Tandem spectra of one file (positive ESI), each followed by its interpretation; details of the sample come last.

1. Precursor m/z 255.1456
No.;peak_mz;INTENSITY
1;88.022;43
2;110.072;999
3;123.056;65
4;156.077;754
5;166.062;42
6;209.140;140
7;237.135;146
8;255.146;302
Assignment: [M+H]+ of C11H18N4O3; probably valylhistidine, CC(C)C(N)C(=O)NC(Cc1cnc[nH]1)C(=O)O or a near isomer. Likely class: Carboxylic acids and derivatives. Confidence 0.71. RT = 0.6 min.
Chance of each structure for C11H18N4O3 [M+H]+: 0.71 valylhistidine, CC(C)C(N)C(=O)NC(Cc1cnc[nH]1)C(=O)O; 0.29 something else
Assigned peaks: 255.146 precursor; 237.135 C11H17N4O2+ (H2O lost); 209.140 C10H17N4O+ (CH2O2 lost); 166.062 C7H8N3O2+ (C4H11NO lost); 156.077 C6H10N3O2+ (C5H9NO lost); 123.056 C6H7N2O+; 110.072 C5H8N3+

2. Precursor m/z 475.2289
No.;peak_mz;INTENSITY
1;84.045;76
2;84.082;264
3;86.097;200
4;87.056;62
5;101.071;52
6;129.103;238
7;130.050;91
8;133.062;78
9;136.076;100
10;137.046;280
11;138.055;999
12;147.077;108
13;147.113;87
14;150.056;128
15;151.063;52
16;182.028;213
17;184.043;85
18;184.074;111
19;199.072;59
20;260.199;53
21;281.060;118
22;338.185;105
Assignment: Low-mass fragments fit 147.113 C6H15N2O2+, 147.077 C5H11N2O3+, 138.055 C7H8NO2+, 137.046 C5H5N4O+, 130.050 C5H8NO3+, 129.103 C6H13N2O+, 101.071 C4H9N2O+, 87.056 C3H7N2O+, 86.097 C5H12N+, 84.082 C5H10N+. Often a marker: 84.082 (lysine or pipecolate immonium); isomers are possible. RT = 0.6 min

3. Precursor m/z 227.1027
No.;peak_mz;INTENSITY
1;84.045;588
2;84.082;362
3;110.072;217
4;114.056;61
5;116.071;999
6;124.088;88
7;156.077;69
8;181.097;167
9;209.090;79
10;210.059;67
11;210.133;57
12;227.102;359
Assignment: [M+H]+ of C10H14N2O4; a weak lead is PyroGlu-Pro, O=C1CCC(C(=O)N2CCCC2C(=O)O)N1 or something close to it. Likely class: Carboxylic acids and derivatives. Confidence 0.50. RT = 0.7 min.
Chance of each structure for C10H14N2O4 [M+H]+: 0.50 PyroGlu-Pro, O=C1CCC(C(=O)N2CCCC2C(=O)O)N1; 0.05 CC1=NC(C(=O)N2CCCC2C(=O)O)CO1; 0.03 Cyclo(Pro-Glu), O=C(O)CCC1NC(=O)C2CCCN2C1=O; 0.42 something else
Assigned peaks: 227.102 precursor; 181.097 C9H13N2O2+ (CH2O2 lost); 116.071 C5H10NO2+; 114.056 C5H8NO2+; 84.082 C5H10N+; 84.045 C4H6NO+

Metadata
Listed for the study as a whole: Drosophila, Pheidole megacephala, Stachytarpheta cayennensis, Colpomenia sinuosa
Acquired on: Q Exactive
Latitude and longitude as deposited: 21.64 N, 158.05 W
Extract: methanol-water (4:1)
Material: insect
Method: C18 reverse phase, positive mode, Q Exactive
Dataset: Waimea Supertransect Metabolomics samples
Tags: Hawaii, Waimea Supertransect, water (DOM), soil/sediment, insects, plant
